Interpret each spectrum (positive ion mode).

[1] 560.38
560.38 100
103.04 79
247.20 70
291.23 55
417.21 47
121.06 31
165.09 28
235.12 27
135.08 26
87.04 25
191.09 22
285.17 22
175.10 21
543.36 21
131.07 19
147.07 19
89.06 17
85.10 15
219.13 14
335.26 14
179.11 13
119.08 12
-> [M+NH4]+ of C29H50O9; a weak lead is CCCCCCCCCc1ccc(OCCOCCOCCOCCOCCOCCOCC(=O)O)cc1 or something close to it. Retention 4.1 min.
Chance of each structure for C29H50O9 [M+NH4]+: 27% CCCCCCCCCc1ccc(OCCOCCOCCOCCOCCOCCOCC(=O)O)cc1; 10% CCC(C)CCC(CC)c1ccc(OCCOCCOCCOCCOCCOCCOCC(=O)O)cc1; 3% CCCCCCC(C)(C)c1ccc(OCCOCCOCCOCCOCCOCCOCC(=O)O)cc1 (in silico); 60% something else

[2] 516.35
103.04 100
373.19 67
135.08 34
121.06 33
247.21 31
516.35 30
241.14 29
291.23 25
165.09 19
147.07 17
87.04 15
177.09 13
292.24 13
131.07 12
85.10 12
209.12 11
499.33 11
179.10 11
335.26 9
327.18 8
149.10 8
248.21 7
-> Tentatively CCCCCCCCCc1ccc(OCCOCCOCCOCCOCCOCC(=O)O)cc1 (C27H46O8, [M+NH4]+). Retention 4.1 min.
Chance of each structure for C27H46O8 [M+NH4]+: 60% CCCCCCCCCc1ccc(OCCOCCOCCOCCOCCOCC(=O)O)cc1; 4% CCC(C)CCC(CC)c1ccc(OCCOCCOCCOCCOCCOCC(=O)O)cc1; 36% something else

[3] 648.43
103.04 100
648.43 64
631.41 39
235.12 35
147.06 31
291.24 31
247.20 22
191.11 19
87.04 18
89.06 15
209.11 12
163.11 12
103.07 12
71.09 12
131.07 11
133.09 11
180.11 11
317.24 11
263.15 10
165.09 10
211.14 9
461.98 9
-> Best ion formula, uncertain: C33H62NO11+. A better scan would help confirm this. Retention 4.1 min.

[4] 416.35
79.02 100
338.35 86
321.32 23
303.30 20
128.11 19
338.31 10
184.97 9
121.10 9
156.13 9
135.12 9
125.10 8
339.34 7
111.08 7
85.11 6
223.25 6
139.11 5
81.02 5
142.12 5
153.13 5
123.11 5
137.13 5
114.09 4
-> Best ion formula, uncertain: C27H46NO2+. A better scan would help confirm this. Retention 5.3 min.

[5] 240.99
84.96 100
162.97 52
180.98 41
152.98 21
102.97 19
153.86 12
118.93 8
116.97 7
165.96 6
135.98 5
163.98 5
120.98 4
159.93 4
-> Reads as inorganic or metal-containing ion. Retention 7.8 min.

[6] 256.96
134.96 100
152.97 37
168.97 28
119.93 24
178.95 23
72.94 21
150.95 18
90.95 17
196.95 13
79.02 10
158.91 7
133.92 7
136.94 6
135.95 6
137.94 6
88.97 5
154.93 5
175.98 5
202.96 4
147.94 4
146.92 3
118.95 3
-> Reads as inorganic or metal-containing ion. A better scan would help confirm this. Retention 8.0 min.

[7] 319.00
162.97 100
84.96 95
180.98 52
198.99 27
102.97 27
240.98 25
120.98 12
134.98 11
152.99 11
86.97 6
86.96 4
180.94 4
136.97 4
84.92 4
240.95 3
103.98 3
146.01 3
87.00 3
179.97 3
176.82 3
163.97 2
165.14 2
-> Reads as inorganic or metal-containing ion. Retention 8.0 min.

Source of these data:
Acquired on: Maxis II HD Bruker q-TOF
Run type: standard
Data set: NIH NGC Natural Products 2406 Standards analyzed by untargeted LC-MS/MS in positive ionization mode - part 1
Keywords: Natural Products, NIH, Standards, Spectral libraries, Pure compounds
